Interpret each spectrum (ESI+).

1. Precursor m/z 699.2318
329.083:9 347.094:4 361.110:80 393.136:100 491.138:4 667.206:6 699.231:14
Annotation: Best ion formula, uncertain: C26H44NaO20+. Confidence 0.80. Eluted at 66 s.
Fragment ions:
  699.231 C26H44NaO20+ (precursor)
  667.206 C25H40NaO19+ (CH4O lost)
  393.136 C14H26NaO11+
  361.110 C13H22NaO10+
  329.083 C12H18NaO9+

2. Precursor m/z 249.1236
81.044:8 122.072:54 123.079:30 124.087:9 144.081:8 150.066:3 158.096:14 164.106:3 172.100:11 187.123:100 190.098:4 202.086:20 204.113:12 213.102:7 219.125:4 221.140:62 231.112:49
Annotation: Neutral losses: H2O to 231.112. By mass alone: 158.096 C11H12N+, 144.081 C10H10N+, 124.087 C6H10N3+, 81.044 C4H5N2+. Eluted at 71 s.

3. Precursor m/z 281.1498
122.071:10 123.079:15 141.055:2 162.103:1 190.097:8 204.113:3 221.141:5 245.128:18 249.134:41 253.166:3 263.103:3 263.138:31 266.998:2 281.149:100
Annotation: Best ion formula, uncertain: C14H21N2O4+. This spectrum alone may not be enough to confirm it. Eluted at 74 s.

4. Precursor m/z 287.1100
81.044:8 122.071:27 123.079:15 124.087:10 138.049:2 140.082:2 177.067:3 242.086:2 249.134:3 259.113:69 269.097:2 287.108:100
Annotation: By mass alone: 124.087 C6H10N3+, 122.071 C6H8N3+, 81.044 C4H5N2+. Eluted at 78 s.

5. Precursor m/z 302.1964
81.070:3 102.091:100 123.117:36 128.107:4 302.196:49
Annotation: [M+H]+ of C15H27NO5; best candidate, uncertain: CC1(C)CC(OC(=O)CCC(=O)O)CC(C)(C)N1CCO. Confidence 0.66. Eluted at 81 s.
Fragment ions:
  302.196 C15H28NO5+ (precursor)
  128.107 C7H14NO+
  123.117 C9H15+
  102.091 C5H12NO+
Possible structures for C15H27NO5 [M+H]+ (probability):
  CC1(C)CC(OC(=O)CCC(=O)O)CC(C)(C)N1CCO, p=0.66
  CC1(C)CC(O)CC(C)(C)N1CCOC(=O)CCC(=O)O, p=0.05
  CCON1C(C)(C)CC(OC(=O)CCC(=O)O)CC1(C)C, p=0.04
  CC(O)N1C(C)(C)CC(OC(=O)CCC(=O)O)CC1(C)C, p=0.03
  other, p=0.22

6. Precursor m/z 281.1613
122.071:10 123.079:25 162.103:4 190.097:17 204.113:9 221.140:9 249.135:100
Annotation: Neutral losses: CH4O to 249.135, C3H9NO2 to 190.097. Ranked ion formulas (unconfirmed): C13H21N4O3+, score 0.67. If right, neutral C13H20N4O3, [M+H]+. Assuming C13H21N4O3+: assigned ions: 249.135 C12H17N4O2+, 204.113 C11H14N3O+, 190.097 C10H12N3O+, 122.071 C6H8N3+. Eluted at 91 s.

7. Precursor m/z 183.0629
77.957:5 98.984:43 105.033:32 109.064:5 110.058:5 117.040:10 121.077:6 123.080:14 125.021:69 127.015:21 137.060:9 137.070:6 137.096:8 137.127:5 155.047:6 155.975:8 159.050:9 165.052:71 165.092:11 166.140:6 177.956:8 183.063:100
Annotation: Best ion formula, uncertain: C7H12NaO4+. Confidence 0.72. Eluted at 93 s.
Fragment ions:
  183.063 C7H12NaO4+ (precursor)
  165.052 C7H10NaO3+ (H2O lost)
  125.021 C4H6NaO3+ (C3H6O lost)
  109.064 C7H9O+ (H3NaO3 lost)
  105.033 C7H5O+ (H7NaO3 lost)

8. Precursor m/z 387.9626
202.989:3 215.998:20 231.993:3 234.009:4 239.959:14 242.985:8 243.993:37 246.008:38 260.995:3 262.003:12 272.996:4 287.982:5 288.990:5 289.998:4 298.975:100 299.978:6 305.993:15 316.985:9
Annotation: Probably not a sample metabolite as such: iron adduct ion, FeC14H8N2O8+. Confidence 0.82. Eluted at 98 s.

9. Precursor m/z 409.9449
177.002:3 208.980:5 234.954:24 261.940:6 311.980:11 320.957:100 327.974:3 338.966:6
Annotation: Likely inorganic or metal-containing ion. Confidence 0.65. Eluted at 100 s.

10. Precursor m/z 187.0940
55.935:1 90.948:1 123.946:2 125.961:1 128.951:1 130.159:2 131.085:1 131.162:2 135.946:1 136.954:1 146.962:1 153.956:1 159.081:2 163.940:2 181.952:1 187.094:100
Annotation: Unknown. Eluted at 130 s.

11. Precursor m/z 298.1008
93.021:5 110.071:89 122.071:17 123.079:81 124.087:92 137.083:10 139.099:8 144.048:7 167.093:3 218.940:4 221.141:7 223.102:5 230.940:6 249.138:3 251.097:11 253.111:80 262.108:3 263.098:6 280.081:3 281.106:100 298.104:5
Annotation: By mass alone: 124.087 C6H10N3+, 122.071 C6H8N3+, 110.071 C5H8N3+. Commonly read as 110.071 (histidine immonium), though other structures fit. Eluted at 132 s.

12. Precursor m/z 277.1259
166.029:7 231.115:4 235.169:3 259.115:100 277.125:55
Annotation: Neutral losses: H2O to 259.115. Ranked ion formulas (unconfirmed): C16H21O2S+, score 0.81. If right, neutral C16H20O2S, [M+H]+. Eluted at 155 s.

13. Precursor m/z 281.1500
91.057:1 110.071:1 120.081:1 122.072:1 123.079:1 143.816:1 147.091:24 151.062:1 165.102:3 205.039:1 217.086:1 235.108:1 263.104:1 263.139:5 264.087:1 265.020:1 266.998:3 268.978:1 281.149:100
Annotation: Neutral losses: H2O to 263.139. Ranked ion formulas (unconfirmed): C14H21N2O4+, score 0.87. If right, neutral C14H20N2O4, [M+H]+. Assuming C14H21N2O4+: main product ions: 263.139 C14H19N2O3+, 235.108 C12H15N2O3+, 165.102 C9H13N2O+, 147.091 C9H11N2+. Eluted at 156 s.

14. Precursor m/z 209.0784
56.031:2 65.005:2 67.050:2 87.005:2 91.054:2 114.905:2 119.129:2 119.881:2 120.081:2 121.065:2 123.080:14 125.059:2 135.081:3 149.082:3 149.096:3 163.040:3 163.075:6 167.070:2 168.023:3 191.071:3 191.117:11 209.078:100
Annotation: By mass alone: 125.059 C7H9O2+, 123.080 C8H11O+. Eluted at 157 s.

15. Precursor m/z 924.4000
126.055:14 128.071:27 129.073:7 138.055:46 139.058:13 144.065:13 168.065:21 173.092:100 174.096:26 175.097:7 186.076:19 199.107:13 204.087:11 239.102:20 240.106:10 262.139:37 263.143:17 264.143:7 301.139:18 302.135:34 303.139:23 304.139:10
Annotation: By mass alone: 173.092 C7H13N2O3+, 168.065 C8H10NO3+, 144.065 C6H10NO3+, 138.055 C7H8NO2+, 128.071 C6H10NO2+, 126.055 C6H8NO2+. Eluted at 174 s.

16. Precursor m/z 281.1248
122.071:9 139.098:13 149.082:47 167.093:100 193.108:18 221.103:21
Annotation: Best ion formula, uncertain: C12H17N4O4+. Confidence 0.80. Eluted at 181 s.
Fragment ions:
  221.103 C10H13N4O2+ (C2H4O2 lost)
  193.108 C9H13N4O+ (C3H4O3 lost)
  167.093 C7H11N4O+
  149.082 C7H9N4+
  139.098 C6H11N4+
  122.071 C6H8N3+

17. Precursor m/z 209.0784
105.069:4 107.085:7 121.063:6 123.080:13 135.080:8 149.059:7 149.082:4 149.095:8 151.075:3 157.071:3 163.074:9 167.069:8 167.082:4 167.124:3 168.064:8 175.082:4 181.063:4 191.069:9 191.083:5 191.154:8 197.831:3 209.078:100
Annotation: Best ion formula, uncertain: C9H14NaO4+. Eluted at 186 s.

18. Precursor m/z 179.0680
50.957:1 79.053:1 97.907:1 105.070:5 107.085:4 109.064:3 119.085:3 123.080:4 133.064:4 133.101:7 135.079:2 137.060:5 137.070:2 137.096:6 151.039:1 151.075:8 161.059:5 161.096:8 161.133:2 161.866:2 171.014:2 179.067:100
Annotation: Best ion formula, uncertain: C8H12NaO3+. Eluted at 196 s.

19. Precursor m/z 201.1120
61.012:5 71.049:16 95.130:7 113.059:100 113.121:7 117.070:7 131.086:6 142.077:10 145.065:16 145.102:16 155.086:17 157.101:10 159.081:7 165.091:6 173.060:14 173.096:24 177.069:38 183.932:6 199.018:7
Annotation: By mass alone: 113.059 C6H9O2+, 71.049 C4H7O+. Eluted at 203 s.

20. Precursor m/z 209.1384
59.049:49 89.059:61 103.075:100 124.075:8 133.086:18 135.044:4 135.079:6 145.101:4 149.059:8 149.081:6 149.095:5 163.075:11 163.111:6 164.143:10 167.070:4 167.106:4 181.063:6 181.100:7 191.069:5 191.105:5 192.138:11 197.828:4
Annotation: Best ion formula, uncertain: C9H21O5+. This spectrum alone may not be enough to confirm it. Confidence 0.72. Eluted at 206 s.
Fragment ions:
  149.081 C6H13O4+ (C3H8O lost)
  133.086 C6H13O3+ (C3H8O2 lost)
  103.075 C5H11O2+
  89.059 C4H9O2+
  59.049 C3H7O+
Possible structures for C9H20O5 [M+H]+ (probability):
  COCCOCCOCCOCCO, p=0.52
  other, p=0.48

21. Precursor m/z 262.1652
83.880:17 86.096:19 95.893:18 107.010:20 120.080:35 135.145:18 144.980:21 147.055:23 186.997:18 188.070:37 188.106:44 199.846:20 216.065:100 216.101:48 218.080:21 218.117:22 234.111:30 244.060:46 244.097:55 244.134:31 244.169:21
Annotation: Best ion formula, uncertain: C12H24NO5+. This spectrum alone may not be enough to confirm it. Eluted at 212 s.

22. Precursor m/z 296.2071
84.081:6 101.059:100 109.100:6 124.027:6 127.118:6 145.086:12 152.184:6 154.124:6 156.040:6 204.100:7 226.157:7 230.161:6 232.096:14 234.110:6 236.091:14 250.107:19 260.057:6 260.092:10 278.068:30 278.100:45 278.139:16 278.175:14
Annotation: By mass alone: 109.100 C8H13+, 84.081 C5H10N+. Eluted at 214 s.

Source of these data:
MS platform: LTQ Orbitrap Elite
Study design: Non-targeted LC-MS/MS of the exometabolome of an Ostreopsis dinoflagellate culture. Supernatant was extracted on PPL cartridges at pH 2 and pH 8 and compared with blanks and a palytoxin standard.
Run type: blank
Dataset: Non-targted LC-MS/MS of Ostreopsis exometabolome from culture PPL extracts and PLTX standard
Keywords: Ostreopsis, DOM, exometabolome
